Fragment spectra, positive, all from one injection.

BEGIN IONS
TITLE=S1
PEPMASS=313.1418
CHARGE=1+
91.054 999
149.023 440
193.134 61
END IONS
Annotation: Likely Benzyl butyl phthalate, CCCCOC(=O)c1ccccc1C(=O)OCc1ccccc1 or a close isomer (C19H20O4, [M+H]+). Confidence 0.86. RT = 6.3 min Collision energy 35.
Structure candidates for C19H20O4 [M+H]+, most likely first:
  Benzyl butyl phthalate, CCCCOC(=O)c1ccccc1C(=O)OCc1ccccc1, p=0.86
  not listed, p=0.14

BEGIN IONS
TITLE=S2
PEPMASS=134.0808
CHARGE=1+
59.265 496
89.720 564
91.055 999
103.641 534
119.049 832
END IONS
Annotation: Ion formula probably C5H12NO3+. A better scan would help confirm this. Some main peaks are unassigned, so the spectrum may be mixed. RT = 6.6 min Collision energy 35.

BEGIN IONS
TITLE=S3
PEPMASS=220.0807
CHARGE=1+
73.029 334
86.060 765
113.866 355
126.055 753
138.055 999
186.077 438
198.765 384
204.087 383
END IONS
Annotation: Ion formula C8H14NO6+; adduct and structure open. A better scan would help confirm this. Confidence 0.92. RT = 6.5 min Collision energy 35.
Structure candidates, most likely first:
  4-hydroxy-5-[(2-hydroxyacetyl)amino]oxane-2-carboxylic acid, O=C(CO)NC1COC(C(=O)O)CC1O as [M+H]+, p=0.27
  2-hydroxy-5-[(2-hydroxyacetyl)amino]oxane-2-carboxylic acid, O=C(CO)NC1CCC(O)(C(=O)O)OC1 as [M+H]+, p=0.07
  O=C(CO)NC1C(O)OC(CO)C(O)C1O as [M+H-H2O]+, p=0.06
  not listed, p=0.60

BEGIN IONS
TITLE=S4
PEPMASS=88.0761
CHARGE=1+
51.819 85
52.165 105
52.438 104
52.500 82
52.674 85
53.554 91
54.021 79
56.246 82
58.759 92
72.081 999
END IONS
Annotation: Ion formula C4H10NO+; adduct and structure open. A better scan would help confirm this. RT = 6.6 min Collision energy 35.

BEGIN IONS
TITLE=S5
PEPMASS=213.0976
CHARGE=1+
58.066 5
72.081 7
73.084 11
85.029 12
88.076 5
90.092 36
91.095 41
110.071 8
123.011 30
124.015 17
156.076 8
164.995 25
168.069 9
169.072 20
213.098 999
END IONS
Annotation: Ion formula C7H18NO4S+; adduct and structure open. What was isolated is the M+1 isotope of that ion. RT = 6.3 min Collision energy 35.

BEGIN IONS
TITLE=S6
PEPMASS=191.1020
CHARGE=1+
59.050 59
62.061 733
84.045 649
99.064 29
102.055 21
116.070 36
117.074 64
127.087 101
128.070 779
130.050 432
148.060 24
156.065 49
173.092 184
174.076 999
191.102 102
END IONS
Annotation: Tentatively n5-(2-hydroxyethyl)-l-glutamine, NC(CCC(=O)NCCO)C(=O)O (C7H14N2O4, [M+H]+). Confidence 0.64. RT = 6.8 min Collision energy 35.
Structure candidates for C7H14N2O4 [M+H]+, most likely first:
  n5-(2-hydroxyethyl)-l-glutamine, NC(CCC(=O)NCCO)C(=O)O, p=0.64
  2-amino-5-(2-aminoethoxy)-5-oxopentanoic acid, NCCOC(=O)CCC(N)C(=O)O, p=0.12
  not listed, p=0.24

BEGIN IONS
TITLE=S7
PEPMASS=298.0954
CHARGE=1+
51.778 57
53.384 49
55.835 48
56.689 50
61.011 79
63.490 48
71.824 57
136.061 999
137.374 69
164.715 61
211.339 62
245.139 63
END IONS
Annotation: Main product ions: 136.061 C5H6N5+, 61.011 C2H5S+. Ion formula C11H16N5O3S+; adduct and structure open. Confidence 0.99. RT = 6.8 min Collision energy 35.

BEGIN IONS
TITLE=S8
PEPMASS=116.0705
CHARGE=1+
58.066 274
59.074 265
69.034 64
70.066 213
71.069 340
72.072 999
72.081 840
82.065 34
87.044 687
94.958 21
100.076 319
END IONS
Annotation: Peaks explained: 87.044 C4H7O2+, 72.081 C4H10N+, 58.066 C3H8N+. Likely formula C5H9NO2 ([M+H]+, ion C5H10NO2+). Confidence 0.96. RT = 6.4 min Collision energy 35.
Structure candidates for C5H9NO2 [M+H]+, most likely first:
  Proline, O=C(O)C1CCCN1, p=0.39
  not listed, p=0.61

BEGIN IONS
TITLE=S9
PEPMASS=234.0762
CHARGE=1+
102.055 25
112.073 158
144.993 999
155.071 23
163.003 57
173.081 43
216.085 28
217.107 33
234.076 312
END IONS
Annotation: Likely formula C7H17NO4S ([M+Na]+, ion C7H17NNaO4S+). Confidence 0.86. RT = 6.7 min Collision energy 35.
Structure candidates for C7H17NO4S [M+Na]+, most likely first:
  C[N+](C)(CCO)CCCS(=O)(=O)[O-], p=0.32
  not listed, p=0.68

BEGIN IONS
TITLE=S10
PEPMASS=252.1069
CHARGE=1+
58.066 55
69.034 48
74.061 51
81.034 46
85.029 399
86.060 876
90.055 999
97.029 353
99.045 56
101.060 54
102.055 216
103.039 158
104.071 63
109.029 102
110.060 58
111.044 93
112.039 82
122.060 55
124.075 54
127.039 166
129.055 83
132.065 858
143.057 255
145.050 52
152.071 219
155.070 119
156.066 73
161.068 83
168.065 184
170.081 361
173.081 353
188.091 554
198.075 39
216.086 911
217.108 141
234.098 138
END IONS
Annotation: Precursor loses H2O to 234.098, 2 H2O to 216.086, CH2O2 + H2O to 188.091, C6H10O5 to 90.055. Small ions: 132.065 C5H10NO3+, 90.055 C3H8NO2+, 86.060 C4H8NO+. RT = 6.6 min Collision energy 35.

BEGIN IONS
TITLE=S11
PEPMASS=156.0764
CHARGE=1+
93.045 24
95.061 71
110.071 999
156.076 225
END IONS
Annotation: [M+H]+ of C6H9N3O2, probably histidine, NC(Cc1c[nH]cn1)C(=O)O. Confidence 0.89. RT = 6.5 min Collision energy 35.
Structure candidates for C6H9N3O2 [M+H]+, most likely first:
  histidine, NC(Cc1c[nH]cn1)C(=O)O, p=0.89
  not listed, p=0.11

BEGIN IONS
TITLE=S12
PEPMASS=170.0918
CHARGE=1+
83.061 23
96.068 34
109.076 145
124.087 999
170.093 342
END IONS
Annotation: [M+H]+ of C7H11N3O2, probably 1-Methyl-L-histidine, Cn1cnc(CC(N)C(=O)O)c1. Likely class: Carboxylic acids and derivatives. Confidence 0.79. RT = 6.4 min Collision energy 35.
Structure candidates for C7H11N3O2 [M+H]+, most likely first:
  1-Methyl-L-histidine, Cn1cnc(CC(N)C(=O)O)c1, p=0.79
  3-methylhistidine, Cn1cncc1CC(N)C(=O)O, p=0.04
  not listed, p=0.17

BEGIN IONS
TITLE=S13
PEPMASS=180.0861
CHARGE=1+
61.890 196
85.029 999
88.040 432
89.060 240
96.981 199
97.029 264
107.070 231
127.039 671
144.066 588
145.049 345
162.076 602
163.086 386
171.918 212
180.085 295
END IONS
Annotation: Likely formula C6H13NO5 ([M+H]+, ion C6H14NO5+). Confidence 0.82. RT = 6.8 min Collision energy 35.
Structure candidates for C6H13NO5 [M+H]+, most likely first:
  2-amino-6-(hydroxymethyl)oxane-3,4,5-triol, NC1OC(CO)C(O)C(O)C1O, p=0.28
  3-amino-3-deoxy-glucopyranose, NC1C(O)C(O)OC(CO)C1O, p=0.07
  2-amino-5-[(1R)-1,2-dihydroxyethyl]oxolane-3,4-diol, NC1OC(C(O)CO)C(O)C1O, p=0.07
  2-amino-2,5-bis(hydroxymethyl)oxolane-3,4-diol, NC1(CO)OC(CO)C(O)C1O, p=0.04
  Glucosamine, NC1C(O)OC(CO)C(O)C1O, p=0.04
  not listed, p=0.50

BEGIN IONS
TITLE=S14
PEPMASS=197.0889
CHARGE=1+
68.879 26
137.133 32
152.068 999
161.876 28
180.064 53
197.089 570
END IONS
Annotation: Ion formula probably C7H14N2NaO3+. Confidence 0.72. RT = 6.3 min Collision energy 35.
Structure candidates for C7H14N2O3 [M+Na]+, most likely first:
  N-epsilon-Formyl-L-lysine, NC(CCCCNC=O)C(=O)O, p=0.23
  N-Alpha-Acetyl-Ornithine, CC(=O)NC(CCCN)C(=O)O, p=0.07
  not listed, p=0.70

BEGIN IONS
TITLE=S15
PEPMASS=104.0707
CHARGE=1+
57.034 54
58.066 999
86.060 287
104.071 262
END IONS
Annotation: [M+H]+ of C4H9NO2, probably 3-aminoisobutanoic acid, CC(CN)C(=O)O. Confidence 0.70. RT = 6.7 min Collision energy 35.
Structure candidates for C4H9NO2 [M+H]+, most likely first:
  3-aminoisobutanoic acid, CC(CN)C(=O)O, p=0.70
  not listed, p=0.30

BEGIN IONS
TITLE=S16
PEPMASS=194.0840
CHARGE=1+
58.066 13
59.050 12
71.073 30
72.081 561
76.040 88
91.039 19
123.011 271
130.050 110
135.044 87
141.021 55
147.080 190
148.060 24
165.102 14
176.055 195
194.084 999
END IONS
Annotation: Assigned ions: 130.050 C5H8NO3+, 123.011 C3H7O3S+, 76.040 C2H6NO2+, 72.081 C4H10N+. Ion formula probably C7H16NO3S+. Confidence 0.77. RT = 6.7 min Collision energy 35.

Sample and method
Organism or sample type: Mus musculus
Acquired on: Thermo Q Exactive Orbitrap
Material: fetal brain
Treatment: 13C-glucose infusion of dam for 3 hours
Health: normal pregnancy (euglycemic)
Time: embryonic day 12
Genotype: wild type dam
This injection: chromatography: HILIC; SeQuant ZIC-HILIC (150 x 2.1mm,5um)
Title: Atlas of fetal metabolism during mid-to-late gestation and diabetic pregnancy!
